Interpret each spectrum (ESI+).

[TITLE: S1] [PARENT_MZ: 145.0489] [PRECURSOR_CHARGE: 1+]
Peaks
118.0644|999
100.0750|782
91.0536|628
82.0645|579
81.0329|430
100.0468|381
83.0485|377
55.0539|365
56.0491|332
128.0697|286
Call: Neutral losses: CH2O2 + H2O to 81.0329. Fragments with one fitting formula: 91.0536 C7H7+, 83.0485 C5H7O+, 82.0645 C5H8N+, 81.0329 C5H5O+, 55.0539 C4H7+. Commonly read as 91.0536 (benzyl or tropylium), though other structures fit. No confident formula. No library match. Retention time: 4.8 min.

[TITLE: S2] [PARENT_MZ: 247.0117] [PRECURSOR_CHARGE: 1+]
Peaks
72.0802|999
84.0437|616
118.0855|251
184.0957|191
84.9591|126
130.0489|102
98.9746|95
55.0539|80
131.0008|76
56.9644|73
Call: Neutral losses: C6H10O5 to 84.9591. Fragments with one fitting formula: 130.0489 C5H8NO3+, 84.0437 C4H6NO+, 55.0539 C4H7+. Commonly read as 84.0437 (glutamate or glutamine fragment), though other structures fit. No confident formula. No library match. Retention time: 4.9 min.

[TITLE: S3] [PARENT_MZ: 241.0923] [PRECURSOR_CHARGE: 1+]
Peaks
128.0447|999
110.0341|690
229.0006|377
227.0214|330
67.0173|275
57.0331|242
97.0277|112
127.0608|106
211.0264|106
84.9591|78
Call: The ion is C9H13N4O4+. Estimated probability 0.99. Retention time: 4.9 min.
Peak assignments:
- 57.0331 = C3H5O+
- 67.0173 = C4H3O+
- 97.0277 = C5H5O2+
- 110.0341 = C4H4N3O+
- 127.0608 = C4H7N4O+
- 128.0447 = C4H6N3O2+
Candidates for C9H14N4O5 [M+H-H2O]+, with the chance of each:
- Acadesine, NC(=O)c1ncn(C2OC(CO)C(O)C2O)c1N (0.30)
- not listed (0.70)

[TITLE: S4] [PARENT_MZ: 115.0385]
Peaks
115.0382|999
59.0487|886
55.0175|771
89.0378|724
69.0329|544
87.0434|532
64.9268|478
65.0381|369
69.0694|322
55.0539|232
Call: Neutral losses: CO to 87.0434, CH2O2 to 69.0329, C2H4O2 to 55.0175. Fragments with one fitting formula: 87.0434 C4H7O2+, 69.0329 C4H5O+, 65.0381 C5H5+, 59.0487 C3H7O+, 55.0539 C4H7+, 55.0175 C3H3O+. No confident formula. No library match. Retention time: 4.8 min.

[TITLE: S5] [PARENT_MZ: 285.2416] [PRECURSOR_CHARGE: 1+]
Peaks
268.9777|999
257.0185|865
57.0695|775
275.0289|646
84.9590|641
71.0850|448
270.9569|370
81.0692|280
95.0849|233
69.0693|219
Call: Best ion formula, uncertain: C17H33O3+. Much of the strong signal is not assigned to this ion. Retention time: 4.7 min.

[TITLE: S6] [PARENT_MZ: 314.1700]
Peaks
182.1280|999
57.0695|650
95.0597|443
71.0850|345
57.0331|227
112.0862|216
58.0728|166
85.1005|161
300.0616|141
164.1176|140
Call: Neutral losses: C5H8O4 to 182.1280. Candidate ion formulas, none certain: C14H24N3O5+ (score 0.57, explains 77%). If right, neutral C14H23N3O5, [M+H]+. Under C14H24N3O5+: assigned ions: 182.1280 C9H16N3O+, 164.1176 C9H14N3+, 112.0862 C5H10N3+, 95.0597 C5H7N2+, 85.1005 C6H13+, 71.0850 C5H11+, 57.0695 C4H9+, 57.0331 C3H5O+. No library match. Retention time: 4.8 min.

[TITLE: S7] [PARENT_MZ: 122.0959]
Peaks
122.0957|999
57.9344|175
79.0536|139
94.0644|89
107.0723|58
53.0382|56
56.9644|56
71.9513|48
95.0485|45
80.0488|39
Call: C8H12N+; most likely C8H11N as [M+H]+. No structure assigned. Estimated probability 0.72. Retention time: 4.7 min.
Peak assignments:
- 53.0382 = C4H5+ loss of C4H7N
- 79.0536 = C6H7+ loss of C2H5N
- 80.0488 = C5H6N+ loss of C3H6
- 94.0644 = C6H8N+ loss of C2H4
- 107.0723 = C7H9N+•
- 122.0957 = C8H12N+ (precursor)
Candidates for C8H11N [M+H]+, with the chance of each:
- 2,4,6-Trimethylpyridine, Cc1cc(C)nc(C)c1 (0.17)
- not listed (0.83)

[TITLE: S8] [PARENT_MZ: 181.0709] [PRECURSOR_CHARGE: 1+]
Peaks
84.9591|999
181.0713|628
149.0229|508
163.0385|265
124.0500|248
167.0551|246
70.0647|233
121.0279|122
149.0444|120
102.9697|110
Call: Best ion formula, uncertain: C7H9N4O2+. This scan alone may not settle the call. Retention time: 4.8 min.

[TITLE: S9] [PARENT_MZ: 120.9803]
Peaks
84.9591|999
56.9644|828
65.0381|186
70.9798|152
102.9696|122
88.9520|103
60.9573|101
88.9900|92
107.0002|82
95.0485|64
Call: Likely calcium adduct ion: CaCH5O4+. Estimated probability 0.56. Retention time: 4.8 min.

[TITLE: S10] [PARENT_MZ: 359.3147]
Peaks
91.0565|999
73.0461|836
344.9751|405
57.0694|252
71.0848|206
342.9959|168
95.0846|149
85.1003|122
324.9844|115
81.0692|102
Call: The ion is C21H43O4+. Much of the strong signal is not assigned to this ion. Retention time: 4.9 min.

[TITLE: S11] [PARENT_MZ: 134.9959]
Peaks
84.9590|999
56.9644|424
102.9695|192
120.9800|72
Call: Likely calcium adduct ion: CaC2H7O4+. Estimated probability 0.78. Retention time: 4.9 min.

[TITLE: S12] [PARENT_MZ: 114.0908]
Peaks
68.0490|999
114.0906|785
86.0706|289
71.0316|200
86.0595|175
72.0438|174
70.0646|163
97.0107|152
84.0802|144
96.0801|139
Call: C6H12NO+; most likely C6H11NO as [M+H]+. No structure assigned. Estimated probability 0.72. Retention time: 4.8 min.
Peak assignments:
- 68.0490 = C4H6N+ loss of C2H6O
- 70.0646 = C4H8N+ loss of C2H4O
- 72.0438 = C3H6NO+ loss of C3H6
- 84.0802 = C5H10N+ loss of CH2O
- 86.0595 = C4H8NO+ loss of C2H4
- 96.0801 = C6H10N+ loss of H2O
- 114.0906 = C6H12NO+ (precursor)
Candidates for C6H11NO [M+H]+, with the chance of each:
- Caprolactam, OC1=NCCCCC1 (0.33)
- 2-imino-4-methylpentanal, CC(C)CC(=N)C=O (0.05)
- 2-iminohexanal, CCCCC(=N)C=O (0.05)
- not listed (0.57)

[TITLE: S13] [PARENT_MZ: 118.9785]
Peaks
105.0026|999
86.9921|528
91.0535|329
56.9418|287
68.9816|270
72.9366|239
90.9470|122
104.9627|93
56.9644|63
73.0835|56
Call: Likely iron adduct ion: FeC2H7O2+. Estimated probability 0.97. Retention time: 4.8 min.

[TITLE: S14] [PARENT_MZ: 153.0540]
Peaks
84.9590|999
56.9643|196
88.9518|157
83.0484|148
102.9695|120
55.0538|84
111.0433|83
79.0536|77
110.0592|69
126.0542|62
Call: Best ion formula, uncertain: C8H9O3+. Much of the strong signal is not assigned to this ion. Retention time: 4.8 min.

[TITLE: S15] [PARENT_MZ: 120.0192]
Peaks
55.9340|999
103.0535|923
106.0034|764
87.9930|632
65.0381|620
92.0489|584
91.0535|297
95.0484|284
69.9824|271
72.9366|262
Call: Neutral losses: CH4O to 87.9930. Fragments with one fitting formula: 65.0381 C5H5+. No confident formula. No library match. Retention time: 4.8 min.

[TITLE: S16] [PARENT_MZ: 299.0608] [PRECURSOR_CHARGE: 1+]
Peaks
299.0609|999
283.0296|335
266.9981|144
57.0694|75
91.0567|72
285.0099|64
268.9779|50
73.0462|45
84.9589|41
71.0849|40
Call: Fragments with one fitting formula: 71.0849 C5H11+, 57.0694 C4H9+. No confident formula. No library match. Retention time: 4.8 min.

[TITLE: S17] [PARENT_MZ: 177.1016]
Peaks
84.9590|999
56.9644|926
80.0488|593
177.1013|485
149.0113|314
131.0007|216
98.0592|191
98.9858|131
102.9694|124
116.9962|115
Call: The ion is C10H13N2O+. Much of the strong signal is not assigned to this ion. Retention time: 4.8 min.

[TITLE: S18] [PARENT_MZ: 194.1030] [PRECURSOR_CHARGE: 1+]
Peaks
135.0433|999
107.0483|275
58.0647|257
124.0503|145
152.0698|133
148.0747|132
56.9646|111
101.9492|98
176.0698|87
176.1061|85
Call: Fragments with one fitting formula: 152.0698 C8H10NO2+, 58.0647 C3H8N+. No confident formula. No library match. Retention time: 4.9 min.

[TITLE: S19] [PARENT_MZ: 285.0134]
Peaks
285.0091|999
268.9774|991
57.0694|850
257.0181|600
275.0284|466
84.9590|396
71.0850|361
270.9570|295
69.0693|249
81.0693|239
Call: Neutral losses: CO to 257.0181. Fragments with one fitting formula: 81.0693 C6H9+, 71.0850 C5H11+, 69.0693 C5H9+, 57.0694 C4H9+. No confident formula. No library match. Retention time: 4.8 min.

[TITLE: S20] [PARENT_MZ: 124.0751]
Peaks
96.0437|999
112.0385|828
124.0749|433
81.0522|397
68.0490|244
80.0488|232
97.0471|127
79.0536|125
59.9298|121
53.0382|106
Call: C7H10NO+; most likely C7H9NO as [M+H]+. No structure assigned. Estimated probability 0.72. Retention time: 4.8 min.
Peak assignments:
- 53.0382 = C4H5+ loss of C3H5NO
- 68.0490 = C4H6N+ loss of C3H4O
- 79.0536 = C6H7+ loss of CH3NO
- 80.0488 = C5H6N+ loss of C2H4O
- 96.0437 = C5H6NO+ loss of C2H4
- 124.0749 = C7H10NO+ (precursor)

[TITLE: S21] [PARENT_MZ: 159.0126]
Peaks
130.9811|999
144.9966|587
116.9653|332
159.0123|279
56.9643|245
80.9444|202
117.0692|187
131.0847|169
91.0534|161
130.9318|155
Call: Neutral losses: C2H4 to 130.9811, C3H6 to 116.9653. No confident formula. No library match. Retention time: 4.8 min.

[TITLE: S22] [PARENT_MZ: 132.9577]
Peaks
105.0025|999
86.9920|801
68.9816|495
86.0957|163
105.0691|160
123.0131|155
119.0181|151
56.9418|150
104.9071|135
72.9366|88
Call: No confident formula. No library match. Retention time: 4.8 min.

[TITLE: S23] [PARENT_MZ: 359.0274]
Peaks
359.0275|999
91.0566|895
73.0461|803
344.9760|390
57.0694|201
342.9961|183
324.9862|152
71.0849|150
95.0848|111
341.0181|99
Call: Fragments with one fitting formula: 95.0848 C7H11+, 71.0849 C5H11+, 57.0694 C4H9+. No confident formula. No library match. Retention time: 4.7 min.

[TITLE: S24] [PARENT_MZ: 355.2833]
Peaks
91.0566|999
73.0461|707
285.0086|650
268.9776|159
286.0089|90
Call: Likely siloxane background ion. Estimated probability 0.95. Retention time: 4.8 min.

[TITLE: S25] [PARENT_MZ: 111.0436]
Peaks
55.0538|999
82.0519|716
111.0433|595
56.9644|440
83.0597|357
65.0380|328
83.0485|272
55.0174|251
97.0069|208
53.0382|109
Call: C6H7O2+; most likely C6H6O2 as [M+H]+. No structure assigned. Estimated probability 0.72. Retention time: 4.8 min.
Peak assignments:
- 53.0382 = C4H5+ loss of C2H2O2
- 55.0174 = C3H3O+ loss of C3H4O
- 55.0538 = C4H7+ loss of C2O2
- 65.0380 = C5H5+ loss of CH2O2
- 83.0485 = C5H7O+ loss of CO
- 111.0433 = C6H7O2+ (precursor)

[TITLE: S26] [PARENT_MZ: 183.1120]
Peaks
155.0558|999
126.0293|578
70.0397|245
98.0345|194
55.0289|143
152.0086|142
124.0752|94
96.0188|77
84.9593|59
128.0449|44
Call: Best ion formula, uncertain: C9H15N2O2+. This ion alone may not settle the call. Much of the strong signal is not assigned to this ion. Retention time: 4.8 min.

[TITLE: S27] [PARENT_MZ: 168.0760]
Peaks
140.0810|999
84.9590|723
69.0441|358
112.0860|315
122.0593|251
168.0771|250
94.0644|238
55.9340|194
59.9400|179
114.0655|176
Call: Best ion formula, uncertain: C7H10N3O2+. Estimated probability 0.74. Retention time: 4.7 min.
Peak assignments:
- 69.0441 = C3H5N2+ loss of C4H5NO2
- 94.0644 = C6H8N+ loss of CH2N2O2
- 112.0860 = C5H10N3+ loss of C2O2
- 114.0655 = C4H8N3O+ loss of C3H2O
- 140.0810 = C6H10N3O+ loss of CO
- 168.0771 = C7H10N3O2+ (precursor)

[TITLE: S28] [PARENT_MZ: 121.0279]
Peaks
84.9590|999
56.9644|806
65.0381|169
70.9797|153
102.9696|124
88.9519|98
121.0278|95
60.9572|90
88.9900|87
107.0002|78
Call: Likely calcium adduct ion: CaCH9N2O2+. Estimated probability 0.88. Retention time: 4.8 min.

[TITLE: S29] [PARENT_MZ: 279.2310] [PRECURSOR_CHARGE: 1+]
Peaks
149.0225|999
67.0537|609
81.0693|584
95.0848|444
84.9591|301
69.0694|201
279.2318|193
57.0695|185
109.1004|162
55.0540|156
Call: The ion is C18H31O2+. Likely class: Fatty Acyls. Estimated probability 1.00. Retention time: 4.7 min.
Peak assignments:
- 55.0540 = C4H7+
- 57.0695 = C4H9+
- 67.0537 = C5H7+
- 69.0694 = C5H9+
- 81.0693 = C6H9+
- 95.0848 = C7H11+
- 109.1004 = C8H13+
- 279.2318 = C18H31O2+ (precursor)

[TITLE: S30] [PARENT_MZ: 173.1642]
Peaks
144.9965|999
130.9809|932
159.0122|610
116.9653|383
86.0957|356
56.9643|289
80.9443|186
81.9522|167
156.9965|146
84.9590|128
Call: Best ion formula, uncertain: C9H21N2O+. This spectrum alone may not be enough to confirm it. Much of the strong signal is not assigned to this ion. Retention time: 4.8 min.

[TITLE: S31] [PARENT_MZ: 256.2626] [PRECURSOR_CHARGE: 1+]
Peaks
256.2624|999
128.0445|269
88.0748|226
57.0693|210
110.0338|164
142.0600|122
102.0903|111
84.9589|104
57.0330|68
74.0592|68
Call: The ion is C16H34NO+. Estimated probability 0.99. Retention time: 4.8 min.
Peak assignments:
- 57.0330 = C3H5O+
- 57.0693 = C4H9+
- 74.0592 = C3H8NO+
- 88.0748 = C4H10NO+
- 102.0903 = C5H12NO+
- 256.2624 = C16H34NO+ (precursor)

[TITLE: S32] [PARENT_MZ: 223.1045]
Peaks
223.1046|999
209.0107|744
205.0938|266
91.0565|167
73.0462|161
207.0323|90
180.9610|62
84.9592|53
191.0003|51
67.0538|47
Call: Neutral losses: H2O to 205.0938. Fragments with one fitting formula: 67.0538 C5H7+. No confident formula. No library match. Retention time: 4.7 min.

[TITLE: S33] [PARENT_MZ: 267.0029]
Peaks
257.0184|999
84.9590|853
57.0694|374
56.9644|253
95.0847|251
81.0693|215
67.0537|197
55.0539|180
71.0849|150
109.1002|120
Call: Fragments with one fitting formula: 57.0694 C4H9+, 55.0539 C4H7+. No confident formula. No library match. Retention time: 4.8 min.

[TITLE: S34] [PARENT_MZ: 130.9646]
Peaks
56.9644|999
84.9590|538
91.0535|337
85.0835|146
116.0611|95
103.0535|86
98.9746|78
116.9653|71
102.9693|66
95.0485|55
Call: Likely calcium adduct ion: CaC2H3O4+. Estimated probability 0.85. Retention time: 4.8 min.

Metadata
Sample origin: Homo sapiens
Acquired on: Orbitrap Fusion Lumos
Study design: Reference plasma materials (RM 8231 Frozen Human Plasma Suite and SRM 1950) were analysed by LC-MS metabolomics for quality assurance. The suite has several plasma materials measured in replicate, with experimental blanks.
This injection: material: plasma (NIST SRM 1950); method: C18 HSS T3, positive mode; extract: cold ethanol protein precipitation
Data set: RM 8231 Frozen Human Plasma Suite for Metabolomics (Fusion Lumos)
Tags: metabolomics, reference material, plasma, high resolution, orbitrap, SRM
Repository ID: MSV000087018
